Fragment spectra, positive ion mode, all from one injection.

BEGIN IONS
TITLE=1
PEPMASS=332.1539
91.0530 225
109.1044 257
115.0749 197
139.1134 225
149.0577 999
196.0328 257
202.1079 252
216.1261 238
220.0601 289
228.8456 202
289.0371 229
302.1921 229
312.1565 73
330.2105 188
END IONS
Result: Not annotated. Retention time: 4.0 min.

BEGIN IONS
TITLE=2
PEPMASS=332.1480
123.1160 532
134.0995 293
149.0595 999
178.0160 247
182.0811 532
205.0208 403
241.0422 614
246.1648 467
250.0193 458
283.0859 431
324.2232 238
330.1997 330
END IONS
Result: Ion formula C18H22NO5+; adduct and structure open. A better scan would help confirm this. Retention time: 4.1 min.

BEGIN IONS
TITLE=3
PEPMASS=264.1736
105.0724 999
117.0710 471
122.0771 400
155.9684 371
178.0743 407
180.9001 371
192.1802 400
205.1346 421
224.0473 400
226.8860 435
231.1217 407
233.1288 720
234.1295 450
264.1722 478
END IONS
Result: Ion formula probably C19H22N+. Much of the strong signal is not assigned to this ion. Retention time: 4.1 min.

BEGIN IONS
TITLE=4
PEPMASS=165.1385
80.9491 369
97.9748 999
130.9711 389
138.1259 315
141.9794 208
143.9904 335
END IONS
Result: Ion formula probably C10H17N2+. Another ion of the same compound would help confirm this. Much of the strong signal is not assigned to this ion. Retention time: 4.4 min.

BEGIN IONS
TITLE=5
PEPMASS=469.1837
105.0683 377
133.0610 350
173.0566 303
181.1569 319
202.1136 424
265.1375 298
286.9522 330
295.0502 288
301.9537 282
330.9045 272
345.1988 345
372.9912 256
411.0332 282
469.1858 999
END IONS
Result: Ion formula probably C24H30NaO8+. Another ion of the same compound would help confirm this. Much of the strong signal is not assigned to this ion. Retention time: 4.7 min.

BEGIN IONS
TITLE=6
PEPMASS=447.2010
104.0397 83
131.0916 106
133.0644 999 C9H9O+
134.0696 282
135.0779 81
182.0864 89
279.1243 118 C15H19O5+
280.1191 85
297.1315 335 C15H21O6+
298.1375 87
412.1744 94
429.1879 225 C24H29O7+ (loss of H2O)
445.0272 103
445.2788 114
END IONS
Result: Ion formula probably C24H31O8+. Retention time: 4.7 min.

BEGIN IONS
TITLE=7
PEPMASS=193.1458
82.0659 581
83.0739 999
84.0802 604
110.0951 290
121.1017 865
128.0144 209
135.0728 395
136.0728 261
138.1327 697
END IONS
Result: Not annotated. Retention time: 4.9 min.

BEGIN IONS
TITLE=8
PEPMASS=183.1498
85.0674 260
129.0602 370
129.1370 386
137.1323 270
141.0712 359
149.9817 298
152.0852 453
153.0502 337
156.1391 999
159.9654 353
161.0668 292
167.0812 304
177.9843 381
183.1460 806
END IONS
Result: Precursor loses HCN to 156.1391. Retention time: 4.9 min.

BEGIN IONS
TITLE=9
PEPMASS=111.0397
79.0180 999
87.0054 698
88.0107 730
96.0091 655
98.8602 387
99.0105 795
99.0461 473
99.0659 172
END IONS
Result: Unknown. Retention time: 5.0 min.

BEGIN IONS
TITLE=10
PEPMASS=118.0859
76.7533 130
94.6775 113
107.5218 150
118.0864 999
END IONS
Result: Ion formula probably C5H12NO2+. A better scan would help confirm this. Retention time: 5.0 min.

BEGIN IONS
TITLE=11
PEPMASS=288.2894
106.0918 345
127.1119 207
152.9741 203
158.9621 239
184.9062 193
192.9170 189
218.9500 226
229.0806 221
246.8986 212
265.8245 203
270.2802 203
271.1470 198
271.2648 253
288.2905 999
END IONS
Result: Ion formula probably C17H38NO2+. Much of the strong signal is not assigned to this ion. Retention time: 5.0 min.

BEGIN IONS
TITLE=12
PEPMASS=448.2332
111.0413 128
133.0658 999 C9H9O+
134.0689 111
177.0625 66
279.1393 80
280.1237 71
295.9902 86
297.1338 900 C15H21O6+
297.1681 93 C16H25O5+
298.1353 320
316.0995 70
383.1500 70
431.2043 219 C24H31O7+ (loss of NH3)
432.2172 103 C24H32O7+•
END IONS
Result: Ion formula probably C24H34NO7+. Another ion of the same compound would help confirm this. Retention time: 5.1 min.

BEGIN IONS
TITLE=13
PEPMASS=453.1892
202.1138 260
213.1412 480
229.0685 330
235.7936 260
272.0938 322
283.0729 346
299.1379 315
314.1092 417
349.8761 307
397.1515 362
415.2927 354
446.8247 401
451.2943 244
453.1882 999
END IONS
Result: Ion formula probably C24H30NaO7+. Another ion of the same compound would help confirm this. Much of the strong signal is not assigned to this ion. Retention time: 5.3 min.

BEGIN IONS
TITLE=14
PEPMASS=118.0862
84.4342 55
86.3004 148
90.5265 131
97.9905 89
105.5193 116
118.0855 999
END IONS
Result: Ion formula probably C5H12NO2+. A better scan would help confirm this. Retention time: 5.3 min.

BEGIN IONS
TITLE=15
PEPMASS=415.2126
91.0550 123 C7H7+
93.0749 112
107.0845 271 C8H11+
111.0442 116 C6H7O2+
119.0858 999 C9H11+
120.0901 254
121.0886 123
135.0803 375 C9H11O+
136.0819 119
147.0639 176 C6H11O4+
199.1066 102
281.1438 165
347.8894 102
415.2130 176 C24H31O6+ precursor
END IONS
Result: C24H31O6+; most likely C24H30O6 as [M+H]+. No structure assigned. Retention time: 5.4 min.

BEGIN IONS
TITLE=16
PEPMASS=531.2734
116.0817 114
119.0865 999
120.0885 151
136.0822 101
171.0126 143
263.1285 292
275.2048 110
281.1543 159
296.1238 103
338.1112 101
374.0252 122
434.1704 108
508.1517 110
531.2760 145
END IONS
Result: Unassigned. Retention time: 5.4 min.

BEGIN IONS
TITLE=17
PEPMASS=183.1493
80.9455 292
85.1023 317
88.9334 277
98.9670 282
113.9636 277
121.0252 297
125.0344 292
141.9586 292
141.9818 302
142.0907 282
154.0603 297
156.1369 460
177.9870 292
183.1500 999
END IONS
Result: Ion formula probably C10H19N2O+. This spectrum alone may not be enough to confirm it. Much of the strong signal is not assigned to this ion. Retention time: 5.9 min.

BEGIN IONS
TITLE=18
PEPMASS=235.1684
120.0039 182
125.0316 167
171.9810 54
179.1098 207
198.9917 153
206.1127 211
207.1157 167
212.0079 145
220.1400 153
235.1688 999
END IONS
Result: Ion formula C15H23O2+; adduct and structure open. A better scan would help confirm this. Retention time: 6.1 min.

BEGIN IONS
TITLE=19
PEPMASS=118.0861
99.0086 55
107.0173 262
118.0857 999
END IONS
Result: Ion formula probably C5H12NO2+. A better scan would help confirm this. Retention time: 6.2 min.

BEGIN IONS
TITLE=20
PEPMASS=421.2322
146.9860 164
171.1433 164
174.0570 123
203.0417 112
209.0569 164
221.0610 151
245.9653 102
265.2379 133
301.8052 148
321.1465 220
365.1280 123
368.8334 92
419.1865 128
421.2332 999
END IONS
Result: Ion formula C18H39NaO7P+; adduct and structure open. A better scan would help confirm this. Retention time: 6.4 min.

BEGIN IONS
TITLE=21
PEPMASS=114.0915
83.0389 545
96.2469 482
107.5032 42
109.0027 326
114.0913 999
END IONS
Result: Ion formula probably C6H12NO+. A better scan would help confirm this. Much of the strong signal is not assigned to this ion. Retention time: 6.5 min.

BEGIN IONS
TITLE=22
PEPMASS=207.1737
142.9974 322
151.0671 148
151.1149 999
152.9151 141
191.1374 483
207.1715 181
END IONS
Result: Ion formula probably C14H23O+. Much of the strong signal is not assigned to this ion. Retention time: 6.6 min.

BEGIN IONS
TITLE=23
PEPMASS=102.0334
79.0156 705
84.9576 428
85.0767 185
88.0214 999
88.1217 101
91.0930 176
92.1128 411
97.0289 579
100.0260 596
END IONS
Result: No annotation. Retention time: 6.6 min.

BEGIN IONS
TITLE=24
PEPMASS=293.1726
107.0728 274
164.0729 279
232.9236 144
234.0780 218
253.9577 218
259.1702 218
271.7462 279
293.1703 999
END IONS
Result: Ion formula C15H26NaO4+; adduct and structure open. Another ion of the same compound would help confirm this. Much of the strong signal is not assigned to this ion. Retention time: 6.8 min.

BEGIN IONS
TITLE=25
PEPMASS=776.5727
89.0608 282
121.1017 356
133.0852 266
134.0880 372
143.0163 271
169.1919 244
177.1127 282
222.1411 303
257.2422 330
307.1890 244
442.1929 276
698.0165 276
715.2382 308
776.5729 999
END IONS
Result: Ion formula probably C38H82NO14+. This spectrum alone may not be enough to confirm it. Much of the strong signal is not assigned to this ion. Retention time: 6.8 min.

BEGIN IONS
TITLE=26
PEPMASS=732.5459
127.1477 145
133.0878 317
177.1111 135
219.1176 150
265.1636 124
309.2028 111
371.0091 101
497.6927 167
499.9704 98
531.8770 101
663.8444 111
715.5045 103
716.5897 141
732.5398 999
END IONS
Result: Ion formula probably C36H78NO13+. Retention time: 6.8 min.

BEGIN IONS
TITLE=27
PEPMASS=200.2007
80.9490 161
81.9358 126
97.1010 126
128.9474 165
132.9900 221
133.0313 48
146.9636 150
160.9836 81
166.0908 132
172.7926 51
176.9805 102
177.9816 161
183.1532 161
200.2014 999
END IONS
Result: Ion formula probably C12H26NO+. Much of the strong signal is not assigned to this ion. Retention time: 6.8 min.

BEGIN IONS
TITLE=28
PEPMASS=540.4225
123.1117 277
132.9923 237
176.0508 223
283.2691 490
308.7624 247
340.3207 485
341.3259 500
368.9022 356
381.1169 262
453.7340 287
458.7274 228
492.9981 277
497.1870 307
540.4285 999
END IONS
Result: Ion formula probably C31H58NO6+. A better scan would help confirm this. Much of the strong signal is not assigned to this ion. Retention time: 6.9 min.

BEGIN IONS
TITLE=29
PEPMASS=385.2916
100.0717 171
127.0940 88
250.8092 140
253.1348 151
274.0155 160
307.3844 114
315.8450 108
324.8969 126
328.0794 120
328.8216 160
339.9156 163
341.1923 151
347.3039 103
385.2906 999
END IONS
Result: Ion formula probably C20H42NaO5+. Another ion of the same compound would help confirm this. Retention time: 6.9 min.

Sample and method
Source given for the study: Homo sapiens
Mass spectrometer: maXis
Preparation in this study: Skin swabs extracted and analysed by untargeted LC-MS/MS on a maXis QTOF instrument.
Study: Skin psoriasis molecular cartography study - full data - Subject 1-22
